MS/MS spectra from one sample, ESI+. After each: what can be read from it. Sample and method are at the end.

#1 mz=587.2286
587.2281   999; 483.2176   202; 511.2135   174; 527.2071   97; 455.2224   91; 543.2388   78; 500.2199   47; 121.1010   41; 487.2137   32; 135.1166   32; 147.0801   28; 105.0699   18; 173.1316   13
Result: Ion formula probably C35H31N4O5+. A better scan would help confirm this. Observed at 1029 s.
Assigned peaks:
  587.2281: precursor
  543.2388: C34H31N4O3+ (loss of CO2)
  527.2071: C33H27N4O3+ (loss of C2H4O2)
  511.2135: C33H27N4O2+ (loss of C2H4O3)
  487.2137: C31H27N4O2+
  173.1316: C13H17+
  147.0801: C10H11O+
  135.1166: C10H15+
  121.1010: C9H13+
  105.0699: C8H9+
Structure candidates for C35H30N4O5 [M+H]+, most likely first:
  C=CC1=C(C)c2cc3[nH]c(c(C=CC(=O)O)c3C)c3c4nc(cc5[nH]c(cc1n2)c(C)c5C=C)C(C)=C4C(=O)C3C(=O)OC 0.27
  other 0.73

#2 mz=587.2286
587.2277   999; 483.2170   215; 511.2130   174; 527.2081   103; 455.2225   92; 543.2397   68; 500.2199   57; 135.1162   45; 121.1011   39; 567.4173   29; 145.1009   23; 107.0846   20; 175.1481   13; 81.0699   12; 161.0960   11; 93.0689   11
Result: Ion formula probably C35H31N4O5+. A better scan would help confirm this. Observed at 1030 s.
Assigned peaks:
  587.2277: precursor
  543.2397: C34H31N4O3+ (loss of CO2)
  527.2081: C33H27N4O3+ (loss of C2H4O2)
  511.2130: C33H27N4O2+ (loss of C2H4O3)
  175.1481: C13H19+
  161.0960: C11H13O+
  145.1009: C11H13+
  135.1162: C10H15+
  121.1011: C9H13+
  107.0846: C8H11+
  93.0689: C7H9+
  81.0699: C6H9+
Structure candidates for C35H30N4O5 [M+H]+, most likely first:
  C=CC1=C(C)c2cc3[nH]c(c(C=CC(=O)O)c3C)c3c4nc(cc5[nH]c(cc1n2)c(C)c5C=C)C(C)=C4C(=O)C3C(=O)OC 0.27
  other 0.73

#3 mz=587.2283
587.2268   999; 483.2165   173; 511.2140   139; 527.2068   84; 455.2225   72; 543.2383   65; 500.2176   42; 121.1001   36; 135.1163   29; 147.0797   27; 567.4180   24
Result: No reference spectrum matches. Formula: undetermined. Losses from the precursor: CO2 to 543.2383, C2H4O2 to 527.2068. Low-mass fragments fit 135.1163 C10H15+. Observed at 1032 s.

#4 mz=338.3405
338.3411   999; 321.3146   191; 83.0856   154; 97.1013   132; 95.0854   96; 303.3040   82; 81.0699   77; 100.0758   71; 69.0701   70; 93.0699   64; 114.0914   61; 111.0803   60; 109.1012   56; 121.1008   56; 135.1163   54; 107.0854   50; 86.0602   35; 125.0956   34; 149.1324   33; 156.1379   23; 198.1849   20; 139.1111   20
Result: Ion C22H44NO+, likely [M+H]+ of C22H43NO; structure open. Class: Fatty Acyls. Observed at 1123 s.
Assigned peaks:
  338.3411: precursor
  321.3146: C22H41O+ (loss of NH3)
  303.3040: C22H39+ (loss of H2O + NH3)
  198.1849: C12H24NO+
  156.1379: C9H18NO+
  149.1324: C11H17+
  139.1111: C9H15O+
  135.1163: C10H15+
  125.0956: C8H13O+
  121.1008: C9H13+
  114.0914: C6H12NO+
  111.0803: C7H11O+
  109.1012: C8H13+
  107.0854: C8H11+
  100.0758: C5H10NO+
  97.1013: C7H13+
  95.0854: C7H11+
  93.0699: C7H9+
  86.0602: C4H8NO+
  83.0856: C6H11+
  81.0699: C6H9+
  69.0701: C5H9+

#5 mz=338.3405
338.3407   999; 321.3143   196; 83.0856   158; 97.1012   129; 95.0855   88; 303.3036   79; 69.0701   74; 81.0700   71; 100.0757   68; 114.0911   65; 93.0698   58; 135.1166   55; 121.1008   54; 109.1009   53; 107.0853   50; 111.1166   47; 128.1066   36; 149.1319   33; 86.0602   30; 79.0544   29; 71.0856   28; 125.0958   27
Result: Ion C22H44NO+, likely [M+H]+ of C22H43NO; structure open. Class: Fatty Acyls. Observed at 1124 s.
Assigned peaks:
  338.3407: precursor
  321.3143: C22H41O+ (loss of NH3)
  303.3036: C22H39+ (loss of H2O + NH3)
  149.1319: C11H17+
  135.1166: C10H15+
  128.1066: C7H14NO+
  125.0958: C8H13O+
  121.1008: C9H13+
  114.0911: C6H12NO+
  111.1166: C8H15+
  109.1009: C8H13+
  107.0853: C8H11+
  100.0757: C5H10NO+
  97.1012: C7H13+
  95.0855: C7H11+
  93.0698: C7H9+
  86.0602: C4H8NO+
  83.0856: C6H11+
  81.0700: C6H9+
  79.0544: C6H7+
  71.0856: C5H11+
  69.0701: C5H9+

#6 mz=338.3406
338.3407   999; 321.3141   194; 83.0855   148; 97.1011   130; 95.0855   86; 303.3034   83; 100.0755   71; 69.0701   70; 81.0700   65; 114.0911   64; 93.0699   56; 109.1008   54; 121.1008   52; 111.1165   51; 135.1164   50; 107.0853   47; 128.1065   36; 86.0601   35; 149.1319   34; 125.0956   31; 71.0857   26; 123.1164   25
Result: Ion C22H44NO+, likely [M+H]+ of C22H43NO; structure open. Class: Fatty Acyls. Observed at 1138 s.
Assigned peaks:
  338.3407: precursor
  321.3141: C22H41O+ (loss of NH3)
  303.3034: C22H39+ (loss of H2O + NH3)
  149.1319: C11H17+
  135.1164: C10H15+
  128.1065: C7H14NO+
  125.0956: C8H13O+
  123.1164: C9H15+
  121.1008: C9H13+
  114.0911: C6H12NO+
  111.1165: C8H15+
  109.1008: C8H13+
  107.0853: C8H11+
  100.0755: C5H10NO+
  97.1011: C7H13+
  95.0855: C7H11+
  93.0699: C7H9+
  86.0601: C4H8NO+
  83.0855: C6H11+
  81.0700: C6H9+
  71.0857: C5H11+
  69.0701: C5H9+

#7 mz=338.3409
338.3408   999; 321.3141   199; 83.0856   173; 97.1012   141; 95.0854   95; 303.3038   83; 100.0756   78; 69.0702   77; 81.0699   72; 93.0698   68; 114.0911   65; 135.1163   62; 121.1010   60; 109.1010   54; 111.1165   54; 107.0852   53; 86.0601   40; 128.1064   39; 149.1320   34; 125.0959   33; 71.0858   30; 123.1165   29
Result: Ion C22H44NO+, likely [M+H]+ of C22H43NO; structure open. Observed at 1139 s.
Assigned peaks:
  338.3408: precursor
  321.3141: C22H41O+ (loss of NH3)
  303.3038: C22H39+ (loss of H2O + NH3)
  149.1320: C11H17+
  135.1163: C10H15+
  128.1064: C7H14NO+
  125.0959: C8H13O+
  123.1165: C9H15+
  121.1010: C9H13+
  114.0911: C6H12NO+
  111.1165: C8H15+
  109.1010: C8H13+
  107.0852: C8H11+
  100.0756: C5H10NO+
  97.1012: C7H13+
  95.0854: C7H11+
  93.0698: C7H9+
  86.0601: C4H8NO+
  83.0856: C6H11+
  81.0699: C6H9+
  71.0858: C5H11+
  69.0702: C5H9+

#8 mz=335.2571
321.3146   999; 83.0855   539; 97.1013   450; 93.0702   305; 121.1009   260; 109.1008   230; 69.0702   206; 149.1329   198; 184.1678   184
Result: Ion formula C21H35O3+; adduct and structure open. A better scan would help confirm this. Observed at 1141 s.
Assigned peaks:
  149.1329: C11H17+
  121.1009: C9H13+
  109.1008: C8H13+
  97.1013: C7H13+
  93.0702: C7H9+
  83.0855: C6H11+
  69.0702: C5H9+
Structure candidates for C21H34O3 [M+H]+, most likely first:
  3-[(Z)-hexadec-7-enyl]-4-methylfuran-2,5-dione, CCCCCCCCC=CCCCCCCC1=C(C)C(=O)OC1=O 0.06
  CCCC(C)CC(C)CC(C)C=C(C)c1oc(=O)c(C)c(O)c1C 0.05
  other 0.89

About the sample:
Organism or sample type: Orbicella faveolata
Mass spectrometer: impact II
Preparation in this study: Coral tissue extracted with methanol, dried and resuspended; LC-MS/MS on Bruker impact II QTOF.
Setting: Sand
Health: SCTLD present
Time: Summer
Treatment: amoxicillin
Material: coral tissue extract
Title: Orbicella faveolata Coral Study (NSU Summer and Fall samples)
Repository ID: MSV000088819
